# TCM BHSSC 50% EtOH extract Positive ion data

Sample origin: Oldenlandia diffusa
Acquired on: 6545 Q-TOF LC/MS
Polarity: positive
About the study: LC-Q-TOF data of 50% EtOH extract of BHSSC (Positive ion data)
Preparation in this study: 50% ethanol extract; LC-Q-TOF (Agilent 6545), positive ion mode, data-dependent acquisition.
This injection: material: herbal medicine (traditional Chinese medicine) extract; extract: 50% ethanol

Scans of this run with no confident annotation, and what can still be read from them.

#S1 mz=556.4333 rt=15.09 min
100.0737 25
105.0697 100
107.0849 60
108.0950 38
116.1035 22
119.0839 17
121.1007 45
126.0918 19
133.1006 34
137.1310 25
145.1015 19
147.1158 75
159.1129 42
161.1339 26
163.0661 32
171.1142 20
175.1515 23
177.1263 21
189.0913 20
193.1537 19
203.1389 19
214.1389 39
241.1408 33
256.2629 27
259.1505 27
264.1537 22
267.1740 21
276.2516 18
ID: By mass alone: 145.1015 C11H13+, 126.0918 C7H12NO+, 105.0697 C8H9+. No formula scored well. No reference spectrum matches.

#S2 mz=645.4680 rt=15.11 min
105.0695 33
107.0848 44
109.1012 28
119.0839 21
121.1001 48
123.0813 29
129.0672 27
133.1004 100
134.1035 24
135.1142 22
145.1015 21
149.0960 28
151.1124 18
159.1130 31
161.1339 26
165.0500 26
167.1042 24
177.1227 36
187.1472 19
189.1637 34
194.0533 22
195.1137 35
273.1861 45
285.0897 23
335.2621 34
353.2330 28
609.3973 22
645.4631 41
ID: By mass alone: 151.1124 C10H15O+, 145.1015 C11H13+, 123.0813 C8H11O+, 109.1012 C8H13+, 105.0695 C8H9+. No formula scored well. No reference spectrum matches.

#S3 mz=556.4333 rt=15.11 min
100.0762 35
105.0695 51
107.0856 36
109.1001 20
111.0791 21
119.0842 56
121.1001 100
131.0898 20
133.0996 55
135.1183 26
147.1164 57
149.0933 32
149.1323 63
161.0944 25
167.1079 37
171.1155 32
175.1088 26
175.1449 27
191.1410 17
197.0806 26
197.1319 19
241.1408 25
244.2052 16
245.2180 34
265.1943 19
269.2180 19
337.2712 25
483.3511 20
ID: By mass alone: 149.1323 C11H17+, 147.1164 C11H15+, 107.0856 C8H11+, 105.0695 C8H9+, 100.0762 C5H10NO+. No formula scored well. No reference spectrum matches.

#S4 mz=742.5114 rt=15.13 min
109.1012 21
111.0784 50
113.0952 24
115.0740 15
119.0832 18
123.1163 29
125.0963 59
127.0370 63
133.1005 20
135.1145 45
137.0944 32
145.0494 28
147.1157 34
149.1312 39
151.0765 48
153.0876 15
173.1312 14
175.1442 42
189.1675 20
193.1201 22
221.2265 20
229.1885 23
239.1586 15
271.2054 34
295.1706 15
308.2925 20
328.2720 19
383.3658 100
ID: By mass alone: 123.1163 C9H15+, 109.1012 C8H13+. No formula scored well. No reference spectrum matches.

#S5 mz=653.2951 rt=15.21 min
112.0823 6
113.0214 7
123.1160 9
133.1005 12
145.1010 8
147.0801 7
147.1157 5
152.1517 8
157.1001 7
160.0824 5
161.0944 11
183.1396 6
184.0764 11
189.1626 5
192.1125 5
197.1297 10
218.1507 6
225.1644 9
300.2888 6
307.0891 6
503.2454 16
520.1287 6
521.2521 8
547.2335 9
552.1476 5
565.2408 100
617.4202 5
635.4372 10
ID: By mass alone: 145.1010 C11H13+. No formula scored well. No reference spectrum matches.

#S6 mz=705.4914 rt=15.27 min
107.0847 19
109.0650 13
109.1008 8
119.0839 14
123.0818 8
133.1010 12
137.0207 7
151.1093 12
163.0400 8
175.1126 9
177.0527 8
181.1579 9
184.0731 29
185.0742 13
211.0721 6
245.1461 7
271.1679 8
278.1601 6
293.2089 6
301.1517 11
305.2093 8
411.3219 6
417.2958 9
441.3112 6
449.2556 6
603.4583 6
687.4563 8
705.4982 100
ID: By mass alone: 109.1008 C8H13+. No formula scored well. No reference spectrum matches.

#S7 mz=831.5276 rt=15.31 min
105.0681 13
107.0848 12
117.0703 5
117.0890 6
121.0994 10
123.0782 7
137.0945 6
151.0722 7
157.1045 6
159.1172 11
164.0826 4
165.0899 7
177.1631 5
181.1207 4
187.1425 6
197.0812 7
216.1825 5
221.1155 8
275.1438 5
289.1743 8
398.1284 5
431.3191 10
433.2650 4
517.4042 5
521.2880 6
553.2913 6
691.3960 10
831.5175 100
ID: By mass alone: 159.1172 C12H15+, 117.0703 C9H9+. No formula scored well. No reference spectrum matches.

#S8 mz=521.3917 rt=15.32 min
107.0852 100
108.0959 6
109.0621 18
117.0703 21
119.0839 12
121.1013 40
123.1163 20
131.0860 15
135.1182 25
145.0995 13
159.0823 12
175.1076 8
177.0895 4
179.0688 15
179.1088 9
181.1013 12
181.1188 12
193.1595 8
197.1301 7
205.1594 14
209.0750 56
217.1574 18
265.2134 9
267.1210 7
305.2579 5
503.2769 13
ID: By mass alone: 131.0860 C10H11+, 123.1163 C9H15+, 117.0703 C9H9+, 107.0852 C8H11+. No formula scored well. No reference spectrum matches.

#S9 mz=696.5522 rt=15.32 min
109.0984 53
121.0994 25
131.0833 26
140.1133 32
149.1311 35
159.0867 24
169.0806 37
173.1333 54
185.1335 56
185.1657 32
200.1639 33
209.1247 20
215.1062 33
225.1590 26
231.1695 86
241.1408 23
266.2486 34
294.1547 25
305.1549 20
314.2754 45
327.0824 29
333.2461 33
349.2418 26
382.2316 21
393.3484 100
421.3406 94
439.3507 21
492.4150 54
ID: No formula scored well. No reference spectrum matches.

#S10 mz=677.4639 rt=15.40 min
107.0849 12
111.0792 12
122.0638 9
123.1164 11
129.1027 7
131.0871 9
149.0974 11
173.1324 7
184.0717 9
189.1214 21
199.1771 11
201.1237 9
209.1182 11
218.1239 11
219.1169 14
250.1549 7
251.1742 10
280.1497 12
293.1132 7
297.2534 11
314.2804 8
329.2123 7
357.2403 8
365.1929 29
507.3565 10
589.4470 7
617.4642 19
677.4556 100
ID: By mass alone: 173.1324 C13H17+, 129.1027 C6H13N2O+, 123.1164 C9H15+. No formula scored well. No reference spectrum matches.

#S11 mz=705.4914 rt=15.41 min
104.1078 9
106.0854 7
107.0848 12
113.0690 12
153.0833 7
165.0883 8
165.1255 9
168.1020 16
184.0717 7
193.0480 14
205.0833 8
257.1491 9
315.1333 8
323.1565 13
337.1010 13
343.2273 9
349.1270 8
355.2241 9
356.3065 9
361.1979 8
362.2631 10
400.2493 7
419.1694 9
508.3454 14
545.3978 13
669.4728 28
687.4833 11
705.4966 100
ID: Losses from the precursor: 2 H2O to 669.4728. By mass alone: 106.0854 C4H12NO2+, 104.1078 C5H14NO+. Possible markers: 104.1078 (choline). No formula scored well. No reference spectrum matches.

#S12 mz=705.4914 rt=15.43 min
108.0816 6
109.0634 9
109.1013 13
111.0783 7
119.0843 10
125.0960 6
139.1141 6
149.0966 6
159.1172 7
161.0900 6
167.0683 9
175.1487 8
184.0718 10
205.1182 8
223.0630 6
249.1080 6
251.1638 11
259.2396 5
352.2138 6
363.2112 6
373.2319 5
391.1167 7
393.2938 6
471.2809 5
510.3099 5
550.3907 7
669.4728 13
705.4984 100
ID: Losses from the precursor: 2 H2O to 669.4728. By mass alone: 159.1172 C12H15+, 149.0966 C10H13O+, 109.1013 C8H13+, 108.0816 C7H10N+. No formula scored well. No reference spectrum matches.

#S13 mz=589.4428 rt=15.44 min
104.1069 53
107.0848 32 C8H11+
109.0646 38 C7H9O+
109.1014 40 C8H13+
119.0842 65 C9H11+
121.1026 100
137.0612 24
137.0948 23 C9H13O+
145.1014 24 C11H13+
146.1111 25
147.1157 65 C11H15+
148.1196 27
151.1093 43
155.0831 33
164.1540 25
173.1323 30 C13H17+
175.1488 25 C13H19+
177.1263 25 C12H17O+
188.1059 46
191.1076 44 C12H15O2+
197.1283 25
200.1394 40
215.1824 36
243.1367 26 C16H19O2+
257.2434 37
259.2045 51 C18H27O+
293.2106 42 C18H29O3+
333.1754 26
ID: Best ion formula, uncertain: C36H61O6+. The call may need more than this one scan.

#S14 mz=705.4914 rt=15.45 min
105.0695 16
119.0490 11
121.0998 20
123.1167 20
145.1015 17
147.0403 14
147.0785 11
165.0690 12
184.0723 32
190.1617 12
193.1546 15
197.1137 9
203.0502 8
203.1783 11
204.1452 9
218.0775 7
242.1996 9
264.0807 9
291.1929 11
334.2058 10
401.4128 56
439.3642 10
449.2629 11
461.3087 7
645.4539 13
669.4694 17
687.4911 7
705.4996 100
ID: Losses from the precursor: 2 H2O to 669.4694. By mass alone: 145.1015 C11H13+, 123.1167 C9H15+, 105.0695 C8H9+. No formula scored well. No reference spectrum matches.

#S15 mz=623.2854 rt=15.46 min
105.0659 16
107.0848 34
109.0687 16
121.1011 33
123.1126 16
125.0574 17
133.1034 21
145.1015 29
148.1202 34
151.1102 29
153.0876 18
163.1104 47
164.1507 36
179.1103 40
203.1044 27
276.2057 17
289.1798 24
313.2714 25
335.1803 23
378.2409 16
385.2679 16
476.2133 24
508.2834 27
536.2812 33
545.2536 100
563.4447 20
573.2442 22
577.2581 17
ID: By mass alone: 145.1015 C11H13+. No formula scored well. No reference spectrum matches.

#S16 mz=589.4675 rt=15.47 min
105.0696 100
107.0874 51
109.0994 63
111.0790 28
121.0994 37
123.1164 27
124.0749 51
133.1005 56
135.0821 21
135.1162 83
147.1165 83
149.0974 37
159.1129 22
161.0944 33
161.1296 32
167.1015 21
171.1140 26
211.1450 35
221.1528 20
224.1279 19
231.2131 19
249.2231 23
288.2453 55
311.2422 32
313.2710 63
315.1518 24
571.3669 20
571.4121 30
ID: By mass alone: 147.1165 C11H15+, 135.1162 C10H15+, 123.1164 C9H15+, 105.0696 C8H9+. No formula scored well. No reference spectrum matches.

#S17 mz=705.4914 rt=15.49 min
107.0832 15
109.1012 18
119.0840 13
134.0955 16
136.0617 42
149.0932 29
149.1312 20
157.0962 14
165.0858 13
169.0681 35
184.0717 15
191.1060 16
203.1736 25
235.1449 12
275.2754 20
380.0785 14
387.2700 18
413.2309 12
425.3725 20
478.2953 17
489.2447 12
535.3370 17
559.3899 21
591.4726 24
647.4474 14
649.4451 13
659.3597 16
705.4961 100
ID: By mass alone: 109.1012 C8H13+. No formula scored well. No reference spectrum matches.

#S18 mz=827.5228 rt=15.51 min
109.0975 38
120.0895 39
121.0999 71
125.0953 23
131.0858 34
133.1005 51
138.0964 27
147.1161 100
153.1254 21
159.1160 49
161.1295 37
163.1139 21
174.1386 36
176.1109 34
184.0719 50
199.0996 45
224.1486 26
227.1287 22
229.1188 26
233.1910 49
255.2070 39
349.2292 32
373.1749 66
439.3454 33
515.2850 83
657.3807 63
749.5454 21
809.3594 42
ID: By mass alone: 159.1160 C12H15+, 131.0858 C10H11+. No formula scored well. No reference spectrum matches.

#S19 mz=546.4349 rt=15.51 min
109.1010 11 C8H13+
110.0602 9
118.0862 11
121.0994 17
123.0819 18
124.0735 11
128.0600 13
131.0833 9
145.0991 15
147.1157 18 C11H15+
153.0673 7
153.1288 8
159.0779 11
165.0903 100 C10H13O2+
186.1357 11
192.1365 11 C12H18NO+
194.1159 8 C11H16NO2+
197.1332 17 C15H17+
229.1384 6
232.1366 12
235.2234 7
238.1407 15
243.1495 10
243.1755 18 C17H23O+
280.2010 6
482.3944 8
500.4065 9
503.3229 9
ID: Likely Cryptocaryol A, CCCCCCCCCCCCCCCC(O)CC(O)CC(O)CC(O)CC(O)CC1CC=CC(=O)O1 or a close isomer (C30H56O7, [M+NH4]+).
Ranked candidates for C30H56O7 [M+NH4]+: Cryptocaryol A, CCCCCCCCCCCCCCCC(O)CC(O)CC(O)CC(O)CC(O)CC1CC=CC(=O)O1, p=72%; other, p=28%
